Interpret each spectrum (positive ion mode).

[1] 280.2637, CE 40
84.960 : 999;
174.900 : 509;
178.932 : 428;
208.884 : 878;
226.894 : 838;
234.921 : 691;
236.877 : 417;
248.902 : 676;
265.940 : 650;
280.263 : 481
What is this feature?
Tentative composition C18H34NO+. Another ion of the same compound would help confirm this. Some main peaks are unassigned, so the spectrum may be mixed. The spectrum may be mixed. Observed at 1.2 min.

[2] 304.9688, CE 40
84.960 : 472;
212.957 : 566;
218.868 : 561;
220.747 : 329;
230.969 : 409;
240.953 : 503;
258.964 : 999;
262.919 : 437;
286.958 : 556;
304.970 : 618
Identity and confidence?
Reads as inorganic or metal-containing ion. The spectrum may be mixed. Observed at 1.2 min.

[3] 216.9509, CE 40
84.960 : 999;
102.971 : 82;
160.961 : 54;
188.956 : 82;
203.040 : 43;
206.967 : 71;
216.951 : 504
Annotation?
Reads as inorganic or metal-containing ion. Observed at 1.2 min.

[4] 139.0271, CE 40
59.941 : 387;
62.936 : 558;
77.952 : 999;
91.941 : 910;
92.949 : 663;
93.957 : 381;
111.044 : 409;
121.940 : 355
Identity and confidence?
Reads as inorganic or metal-containing ion. The spectrum may be mixed. Observed at 1.2 min.

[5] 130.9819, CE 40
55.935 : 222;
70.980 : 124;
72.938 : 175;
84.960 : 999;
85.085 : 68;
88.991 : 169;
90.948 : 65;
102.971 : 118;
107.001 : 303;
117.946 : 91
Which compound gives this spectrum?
Reads as inorganic or metal-containing ion. The spectrum may be mixed. Observed at 1.2 min.

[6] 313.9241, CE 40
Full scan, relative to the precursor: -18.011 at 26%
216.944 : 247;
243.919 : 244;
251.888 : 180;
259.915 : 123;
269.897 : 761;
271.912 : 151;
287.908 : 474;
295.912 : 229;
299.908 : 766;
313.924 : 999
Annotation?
Reads as inorganic or metal-containing ion. Observed at 1.2 min.

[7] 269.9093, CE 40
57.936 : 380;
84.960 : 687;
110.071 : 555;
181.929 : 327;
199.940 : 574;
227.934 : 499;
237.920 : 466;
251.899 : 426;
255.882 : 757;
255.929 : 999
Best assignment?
Reads as inorganic or metal-containing ion. The spectrum may be mixed. Observed at 1.2 min.

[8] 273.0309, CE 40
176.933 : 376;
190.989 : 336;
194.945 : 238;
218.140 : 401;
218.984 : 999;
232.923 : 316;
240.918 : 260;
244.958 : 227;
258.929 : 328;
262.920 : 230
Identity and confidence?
Reads as inorganic or metal-containing ion. The spectrum may be mixed. Observed at 1.2 min.

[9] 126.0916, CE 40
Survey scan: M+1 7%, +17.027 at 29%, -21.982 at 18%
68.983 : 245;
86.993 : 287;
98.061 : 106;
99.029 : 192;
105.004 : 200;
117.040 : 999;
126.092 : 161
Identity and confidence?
Tentative composition C7H12NO+. A better scan would help confirm this. Some main peaks are unassigned, so the spectrum may be mixed. Observed at 1.2 min.

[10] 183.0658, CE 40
93.936 : 129;
95.049 : 237 "C6H7O+ (loss of C3H4O3)";
105.034 : 999 "C7H5O+ (loss of C2H6O3)";
118.980 : 127;
123.044 : 314 "C7H7O2+ (loss of C2H4O2)";
136.972 : 315;
138.991 : 170;
155.019 : 214;
164.970 : 353;
183.065 : 206 "C9H11O4+ precursor"
Identity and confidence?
Tentative composition C9H11O4+. The spectrum may be mixed. Observed at 1.2 min.

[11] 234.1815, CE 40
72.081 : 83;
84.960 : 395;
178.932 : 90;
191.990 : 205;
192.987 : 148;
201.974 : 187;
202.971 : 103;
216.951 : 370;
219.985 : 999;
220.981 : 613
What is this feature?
Tentative composition C10H24N3O3+. This spectrum alone may not be enough to confirm it. Some main peaks are unassigned, so the spectrum may be mixed. The spectrum may be mixed. Observed at 1.2 min.

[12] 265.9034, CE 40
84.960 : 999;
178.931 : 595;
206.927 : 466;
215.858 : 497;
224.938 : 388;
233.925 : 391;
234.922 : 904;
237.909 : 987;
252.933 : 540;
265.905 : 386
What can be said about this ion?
Reads as inorganic or metal-containing ion. The spectrum may be mixed. Observed at 1.2 min.

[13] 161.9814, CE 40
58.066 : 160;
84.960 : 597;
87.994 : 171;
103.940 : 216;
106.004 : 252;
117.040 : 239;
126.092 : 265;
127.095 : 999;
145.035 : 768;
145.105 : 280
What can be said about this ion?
No formula scored well. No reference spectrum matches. The spectrum may be mixed. Observed at 1.2 min.

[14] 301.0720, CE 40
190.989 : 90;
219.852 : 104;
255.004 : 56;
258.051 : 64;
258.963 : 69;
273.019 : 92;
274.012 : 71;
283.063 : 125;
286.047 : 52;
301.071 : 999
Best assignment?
Precursor loses H2O to 283.063. No formula scored well. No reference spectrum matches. The spectrum may be mixed. Observed at 1.2 min.

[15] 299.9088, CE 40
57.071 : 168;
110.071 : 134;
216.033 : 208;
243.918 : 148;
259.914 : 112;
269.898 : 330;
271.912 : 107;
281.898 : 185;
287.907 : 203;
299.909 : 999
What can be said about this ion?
Reads as inorganic or metal-containing ion. The spectrum may be mixed. Observed at 1.2 min.

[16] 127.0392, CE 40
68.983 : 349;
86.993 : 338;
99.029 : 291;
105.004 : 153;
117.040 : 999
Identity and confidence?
Tentative composition C6H7O3+. Another ion of the same compound would help confirm this. Some main peaks are unassigned, so the spectrum may be mixed. The spectrum may be mixed. Observed at 1.2 min.

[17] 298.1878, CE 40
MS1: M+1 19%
133.076 : 78 "C8H9N2+";
148.087 : 95 "C8H10N3+";
165.090 : 70;
166.098 : 215 "C8H12N3O+";
178.098 : 194 "C9H12N3O+";
181.050 : 133;
193.109 : 723 "C9H13N4O+";
194.092 : 88 "C9H12N3O2+";
239.114 : 999 "C10H15N4O3+ (loss of C3H9N)";
298.188 : 456 "C13H24N5O3+ precursor"
What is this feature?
Tentative composition C13H24N5O3+. Observed at 1.2 min.
Chance of each structure for C13H24N5O3 [M]+: Diphthamide, C[N+](C)(C)C(CCc1nc(CC(N)C(=O)O)c[nH]1)C(N)=O (26%) | none of these (74%)

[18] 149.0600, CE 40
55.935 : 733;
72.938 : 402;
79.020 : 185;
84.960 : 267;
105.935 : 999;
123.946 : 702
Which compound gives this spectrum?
Reads as inorganic or metal-containing ion. The spectrum may be mixed. Observed at 1.2 min.

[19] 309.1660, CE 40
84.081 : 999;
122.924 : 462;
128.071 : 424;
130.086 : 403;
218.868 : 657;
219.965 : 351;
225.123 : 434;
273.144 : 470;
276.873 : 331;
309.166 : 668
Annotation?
Likely formula C12H24N2O7 ([M+H]+, ion C12H25N2O7+). The spectrum may be mixed. Observed at 1.2 min.

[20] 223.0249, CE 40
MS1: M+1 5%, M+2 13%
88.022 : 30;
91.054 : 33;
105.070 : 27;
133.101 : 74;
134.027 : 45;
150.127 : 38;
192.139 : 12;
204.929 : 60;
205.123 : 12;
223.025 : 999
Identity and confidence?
Small ions: 91.054 C7H7+. No formula scored well. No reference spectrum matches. Observed at 1.2 min.

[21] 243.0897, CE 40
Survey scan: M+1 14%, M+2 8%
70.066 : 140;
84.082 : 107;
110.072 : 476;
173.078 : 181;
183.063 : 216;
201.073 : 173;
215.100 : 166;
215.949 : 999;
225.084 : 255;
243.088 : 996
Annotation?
Small ions: 84.082 C5H10N+, 70.066 C4H8N+. No formula scored well. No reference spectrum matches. Observed at 1.2 min.

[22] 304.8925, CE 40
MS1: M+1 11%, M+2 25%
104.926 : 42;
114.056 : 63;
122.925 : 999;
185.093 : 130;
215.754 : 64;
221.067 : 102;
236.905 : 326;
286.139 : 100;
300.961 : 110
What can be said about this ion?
Reads as inorganic or metal-containing ion. Observed at 1.2 min.

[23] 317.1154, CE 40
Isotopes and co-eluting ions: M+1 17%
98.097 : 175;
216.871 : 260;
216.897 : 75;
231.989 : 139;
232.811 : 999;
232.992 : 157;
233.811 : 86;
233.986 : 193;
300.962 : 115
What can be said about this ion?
Tentative composition C16H22KO4+. Another ion of the same compound would help confirm this. Some main peaks are unassigned, so the spectrum may be mixed. Observed at 1.2 min.

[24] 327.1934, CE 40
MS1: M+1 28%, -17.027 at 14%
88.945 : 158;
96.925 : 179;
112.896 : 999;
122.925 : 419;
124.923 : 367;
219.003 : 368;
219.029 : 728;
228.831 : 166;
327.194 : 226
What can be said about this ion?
Tentative composition C16H32KO4+. Another ion of the same compound would help confirm this. Some main peaks are unassigned, so the spectrum may be mixed. Observed at 1.2 min.

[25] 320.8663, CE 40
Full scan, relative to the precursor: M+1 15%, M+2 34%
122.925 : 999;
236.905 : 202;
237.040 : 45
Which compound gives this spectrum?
Reads as inorganic or metal-containing ion. Observed at 1.2 min.

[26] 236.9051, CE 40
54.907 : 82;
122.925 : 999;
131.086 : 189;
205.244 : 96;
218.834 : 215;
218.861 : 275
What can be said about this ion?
Reads as inorganic or metal-containing ion. The spectrum may be mixed. Observed at 1.2 min.

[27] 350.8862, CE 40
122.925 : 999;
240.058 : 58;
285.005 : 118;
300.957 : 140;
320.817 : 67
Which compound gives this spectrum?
Reads as inorganic or metal-containing ion. Observed at 1.2 min.

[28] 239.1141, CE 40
122.084 : 106 "C7H10N2+•";
133.076 : 75 "C8H9N2+";
148.087 : 82 "C8H10N3+ (loss of C2H5NO3)";
165.090 : 125 "C8H11N3O+•";
166.097 : 157 "C8H12N3O+ (loss of C2H3NO2)";
178.098 : 198 "C9H12N3O+ (loss of CH3NO2)";
180.078 : 73 "C8H10N3O2+ (loss of C2H5NO)";
193.108 : 545 "C9H13N4O+ (loss of CH2O2)";
194.093 : 84 "C9H12N3O2+ (loss of CH3NO)";
239.114 : 999 "C10H15N4O3+ precursor"
Which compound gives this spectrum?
Likely formula C10H14N4O3 ([M+H]+, ion C10H15N4O3+). The spectrum may be mixed. Observed at 1.2 min.

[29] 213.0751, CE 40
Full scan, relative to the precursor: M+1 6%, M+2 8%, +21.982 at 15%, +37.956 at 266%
110.072 : 175 "C5H8N3+";
139.039 : 44;
154.063 : 188;
156.076 : 49 "C6H10N3O2+ (loss of H4KN)";
181.050 : 233 "C5H10KN4O+ (loss of CH4O)";
195.064 : 157 "C6H12KN4O+ (loss of H2O)";
196.049 : 852 "C6H11KN3O2+ (loss of NH3)";
213.075 : 999 "C6H14KN4O2+ precursor"
Which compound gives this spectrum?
Tentatively Arginine, NC(N)=NCCCC(N)C(=O)O (C6H14N4O2, [M+K]+). Likely class: Carboxylic acids and derivatives. Another ion of the same compound would help confirm this. Observed at 1.2 min.

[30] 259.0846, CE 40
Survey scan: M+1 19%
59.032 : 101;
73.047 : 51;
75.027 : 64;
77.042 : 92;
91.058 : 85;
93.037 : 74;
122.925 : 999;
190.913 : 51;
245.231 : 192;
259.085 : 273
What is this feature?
Tentative composition C12H16KN2O2+. Another ion of the same compound would help confirm this. Some main peaks are unassigned, so the spectrum may be mixed. Observed at 1.2 min.

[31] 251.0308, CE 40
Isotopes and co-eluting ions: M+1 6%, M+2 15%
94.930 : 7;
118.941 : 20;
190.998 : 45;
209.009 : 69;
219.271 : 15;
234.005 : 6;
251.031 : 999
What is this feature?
Tentative formulas, best first: C11H11N2OS2+, score 0.82; C10H7N2O6+, score 0.16. If right, neutral C11H10N2OS2, [M+H]+. If C11H11N2OS2+: fragment formulas: 234.005 C11H8NOS2+, 209.009 C10H9OS2+, 190.998 C10H7S2+. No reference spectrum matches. Observed at 1.2 min.

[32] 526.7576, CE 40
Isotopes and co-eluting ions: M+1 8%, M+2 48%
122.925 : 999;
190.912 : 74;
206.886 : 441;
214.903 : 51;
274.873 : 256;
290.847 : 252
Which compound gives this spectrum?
Reads as inorganic or metal-containing ion. Observed at 1.2 min.

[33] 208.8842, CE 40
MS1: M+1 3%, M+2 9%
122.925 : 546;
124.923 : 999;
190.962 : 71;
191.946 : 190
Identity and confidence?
Reads as inorganic or metal-containing ion. Observed at 1.2 min.

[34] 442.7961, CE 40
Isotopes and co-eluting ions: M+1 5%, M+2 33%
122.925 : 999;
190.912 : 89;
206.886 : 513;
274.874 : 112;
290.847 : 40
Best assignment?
Reads as inorganic or metal-containing ion. Observed at 1.2 min.

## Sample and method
Organism or sample type: Triticum aestivum
MS platform: Thermo Q Exactive HF-X Orbitrap
Sample: material: grain; method: positive polarity, C18; extract: 80% methanol; strain: Zhengmai 7698; cultivar: ZM7698; chromatography: Reversed phase; Thermo Hypersil GOLD C18 (100 x 2.1mm, 1.9um)
Title: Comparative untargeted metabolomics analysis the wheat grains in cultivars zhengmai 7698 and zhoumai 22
